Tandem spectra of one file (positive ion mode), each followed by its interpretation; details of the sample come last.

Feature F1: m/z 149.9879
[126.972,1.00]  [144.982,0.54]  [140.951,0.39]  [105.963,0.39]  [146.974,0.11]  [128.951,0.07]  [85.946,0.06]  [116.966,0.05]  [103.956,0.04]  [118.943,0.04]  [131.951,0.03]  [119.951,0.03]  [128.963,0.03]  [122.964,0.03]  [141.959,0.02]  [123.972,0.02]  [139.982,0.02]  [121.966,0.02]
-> Likely inorganic or metal-containing ion. tR 0.1 min.

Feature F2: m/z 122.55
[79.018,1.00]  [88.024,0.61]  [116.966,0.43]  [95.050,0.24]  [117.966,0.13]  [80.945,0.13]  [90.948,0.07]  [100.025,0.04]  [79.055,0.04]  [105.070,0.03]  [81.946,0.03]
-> No annotation. tR 0.2 min.

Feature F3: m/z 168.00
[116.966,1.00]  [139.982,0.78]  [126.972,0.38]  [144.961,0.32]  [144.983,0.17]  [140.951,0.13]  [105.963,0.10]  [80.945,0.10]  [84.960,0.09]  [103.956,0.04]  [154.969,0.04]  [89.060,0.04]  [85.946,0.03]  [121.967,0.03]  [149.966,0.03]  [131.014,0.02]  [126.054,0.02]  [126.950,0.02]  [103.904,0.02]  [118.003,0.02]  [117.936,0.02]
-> Likely inorganic or metal-containing ion. tR 0.3 min.

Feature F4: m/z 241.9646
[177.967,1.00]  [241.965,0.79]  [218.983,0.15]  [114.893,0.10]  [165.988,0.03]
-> Likely inorganic or metal-containing ion. tR 0.5 min.

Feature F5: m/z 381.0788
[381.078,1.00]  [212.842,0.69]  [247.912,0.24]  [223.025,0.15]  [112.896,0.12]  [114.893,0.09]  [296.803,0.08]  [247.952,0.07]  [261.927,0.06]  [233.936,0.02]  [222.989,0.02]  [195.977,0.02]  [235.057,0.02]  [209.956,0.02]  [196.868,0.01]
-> Likely inorganic or metal-containing ion. tR 0.5 min.

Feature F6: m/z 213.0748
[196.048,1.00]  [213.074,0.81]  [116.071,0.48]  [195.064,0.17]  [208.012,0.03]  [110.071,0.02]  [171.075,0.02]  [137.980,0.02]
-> Not annotated. tR 0.5 min.

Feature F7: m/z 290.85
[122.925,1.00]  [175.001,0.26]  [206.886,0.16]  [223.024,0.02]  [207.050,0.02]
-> Likely inorganic or metal-containing ion. tR 0.5 min.

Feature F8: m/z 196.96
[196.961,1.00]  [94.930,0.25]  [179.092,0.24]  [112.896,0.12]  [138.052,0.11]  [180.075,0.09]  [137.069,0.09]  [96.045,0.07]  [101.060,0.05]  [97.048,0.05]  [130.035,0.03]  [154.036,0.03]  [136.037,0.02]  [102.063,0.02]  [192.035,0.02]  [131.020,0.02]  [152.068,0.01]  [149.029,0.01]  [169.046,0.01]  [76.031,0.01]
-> Unknown. tR 0.5 min.

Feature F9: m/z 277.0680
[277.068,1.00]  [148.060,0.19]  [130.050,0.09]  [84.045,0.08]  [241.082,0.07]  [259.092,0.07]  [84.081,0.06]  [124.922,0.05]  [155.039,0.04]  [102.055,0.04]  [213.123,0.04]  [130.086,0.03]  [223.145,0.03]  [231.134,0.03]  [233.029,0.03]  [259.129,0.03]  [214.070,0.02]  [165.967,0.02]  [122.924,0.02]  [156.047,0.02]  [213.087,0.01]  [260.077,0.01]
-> Low-mass fragments fit 130.086 C6H12NO2+, 130.050 C5H8NO3+, 102.055 C4H8NO2+, 84.045 C4H6NO+. tR 0.5 min.

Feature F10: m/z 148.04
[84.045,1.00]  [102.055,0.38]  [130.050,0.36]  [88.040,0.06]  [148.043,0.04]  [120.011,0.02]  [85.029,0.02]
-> Low-mass fragments fit 84.045 C4H6NO+. tR 0.6 min.

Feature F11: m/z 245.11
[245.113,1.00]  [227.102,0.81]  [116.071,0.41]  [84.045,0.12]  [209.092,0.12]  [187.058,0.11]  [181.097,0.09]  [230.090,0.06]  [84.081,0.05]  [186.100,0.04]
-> Low-mass fragments fit 116.071 C5H10NO2+, 84.081 C5H10N+. tR 0.6 min.

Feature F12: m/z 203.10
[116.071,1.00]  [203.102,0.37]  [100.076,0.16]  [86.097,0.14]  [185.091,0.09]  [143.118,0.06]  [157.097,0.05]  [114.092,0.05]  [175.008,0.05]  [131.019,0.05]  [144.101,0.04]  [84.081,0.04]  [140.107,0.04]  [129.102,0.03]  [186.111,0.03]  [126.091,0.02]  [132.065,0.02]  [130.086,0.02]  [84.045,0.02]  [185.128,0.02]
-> Unassigned. tR 0.6 min.

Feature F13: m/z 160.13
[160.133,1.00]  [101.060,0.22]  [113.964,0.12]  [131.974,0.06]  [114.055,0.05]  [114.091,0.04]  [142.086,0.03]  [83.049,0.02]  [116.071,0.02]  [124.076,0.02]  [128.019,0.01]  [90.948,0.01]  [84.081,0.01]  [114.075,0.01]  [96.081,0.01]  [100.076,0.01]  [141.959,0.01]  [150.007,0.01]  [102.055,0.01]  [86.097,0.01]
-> Low-mass fragments fit 114.091 C6H12NO+. tR 0.6 min.

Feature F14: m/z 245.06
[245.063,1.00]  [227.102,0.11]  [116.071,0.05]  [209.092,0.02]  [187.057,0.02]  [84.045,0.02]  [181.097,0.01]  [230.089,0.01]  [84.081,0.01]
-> Low-mass fragments fit 116.071 C5H10NO2+, 84.081 C5H10N+, 84.045 C4H6NO+. tR 0.6 min.

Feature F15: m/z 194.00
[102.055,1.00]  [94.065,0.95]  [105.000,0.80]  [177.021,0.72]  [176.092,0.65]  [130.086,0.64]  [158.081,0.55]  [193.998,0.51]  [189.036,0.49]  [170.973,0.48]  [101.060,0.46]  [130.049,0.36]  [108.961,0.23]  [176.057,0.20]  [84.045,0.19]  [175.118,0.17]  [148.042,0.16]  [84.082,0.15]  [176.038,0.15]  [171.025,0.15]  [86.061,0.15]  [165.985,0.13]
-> Unassigned. tR 0.6 min.

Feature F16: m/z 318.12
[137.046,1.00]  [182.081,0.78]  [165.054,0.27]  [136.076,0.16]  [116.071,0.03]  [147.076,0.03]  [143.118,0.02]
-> Low-mass fragments fit 137.046 C5H5N4O+, 136.076 C8H10NO+. tR 0.7 min.

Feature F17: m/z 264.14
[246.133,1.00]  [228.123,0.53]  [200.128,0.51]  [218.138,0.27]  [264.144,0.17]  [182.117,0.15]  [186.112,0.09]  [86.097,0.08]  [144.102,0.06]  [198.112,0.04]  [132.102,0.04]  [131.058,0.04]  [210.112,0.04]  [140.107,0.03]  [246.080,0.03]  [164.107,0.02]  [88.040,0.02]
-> Low-mass fragments fit 86.097 C5H12N+. tR 0.7 min.

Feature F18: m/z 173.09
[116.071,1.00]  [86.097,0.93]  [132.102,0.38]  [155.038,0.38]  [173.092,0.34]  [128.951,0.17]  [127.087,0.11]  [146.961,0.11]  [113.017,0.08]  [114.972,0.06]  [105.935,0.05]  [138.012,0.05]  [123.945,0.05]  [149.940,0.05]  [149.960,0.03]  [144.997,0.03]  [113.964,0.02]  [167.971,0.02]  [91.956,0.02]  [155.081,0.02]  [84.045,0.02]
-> No confident match or formula. tR 0.7 min.

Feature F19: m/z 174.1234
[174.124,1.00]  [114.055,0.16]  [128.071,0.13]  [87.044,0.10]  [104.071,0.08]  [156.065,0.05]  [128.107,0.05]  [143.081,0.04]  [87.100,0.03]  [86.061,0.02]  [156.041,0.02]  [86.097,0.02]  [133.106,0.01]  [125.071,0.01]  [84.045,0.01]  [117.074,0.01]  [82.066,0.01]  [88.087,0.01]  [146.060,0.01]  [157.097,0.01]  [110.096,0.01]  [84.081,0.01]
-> Low-mass fragments fit 143.081 C6H11N2O2+, 128.107 C7H14NO+, 128.071 C6H10NO2+, 114.055 C5H8NO2+, 104.071 C4H10NO2+, 88.087 C3H10N3+, 87.044 C4H7O2+, 86.097 C5H12N+, 86.061 C4H8NO+, 84.045 C4H6NO+, 82.066 C5H8N+. tR 0.7 min.

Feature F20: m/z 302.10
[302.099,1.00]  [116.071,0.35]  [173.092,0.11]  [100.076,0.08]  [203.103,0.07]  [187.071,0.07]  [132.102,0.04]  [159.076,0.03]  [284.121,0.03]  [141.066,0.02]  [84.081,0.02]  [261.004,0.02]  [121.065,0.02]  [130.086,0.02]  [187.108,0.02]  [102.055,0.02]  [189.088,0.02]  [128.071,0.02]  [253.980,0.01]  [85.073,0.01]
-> Low-mass fragments fit 173.092 C7H13N2O3+, 159.076 C6H11N2O3+, 141.066 C6H9N2O2+, 132.102 C6H14NO2+, 130.086 C6H12NO2+, 121.065 C8H9O+, 116.071 C5H10NO2+, 100.076 C5H10NO+, 84.081 C5H10N+. tR 0.8 min.

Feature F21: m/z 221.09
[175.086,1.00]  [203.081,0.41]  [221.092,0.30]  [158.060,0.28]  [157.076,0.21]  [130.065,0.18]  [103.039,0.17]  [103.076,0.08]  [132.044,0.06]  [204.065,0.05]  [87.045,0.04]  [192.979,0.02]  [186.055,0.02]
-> Low-mass fragments fit 157.076 C10H9N2+, 103.076 C5H11O2+, 103.039 C4H7O3+. tR 0.8 min.

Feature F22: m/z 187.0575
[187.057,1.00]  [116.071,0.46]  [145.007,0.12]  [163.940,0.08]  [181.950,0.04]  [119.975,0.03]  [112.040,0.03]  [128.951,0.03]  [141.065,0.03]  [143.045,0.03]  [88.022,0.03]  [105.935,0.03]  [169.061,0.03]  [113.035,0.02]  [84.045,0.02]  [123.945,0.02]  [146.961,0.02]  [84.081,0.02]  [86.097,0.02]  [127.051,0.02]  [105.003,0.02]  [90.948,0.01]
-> Low-mass fragments fit 143.045 C5H7N2O3+, 141.065 C6H9N2O2+, 113.035 C4H5N2O2+, 112.040 C5H6NO2+. tR 0.9 min.

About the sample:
Organism: Homo sapiens
MS platform: Q Exactive
Study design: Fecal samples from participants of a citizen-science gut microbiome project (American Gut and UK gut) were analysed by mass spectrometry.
Material: feces
Method: Q Exactive
Dataset: AMG SeedGrant
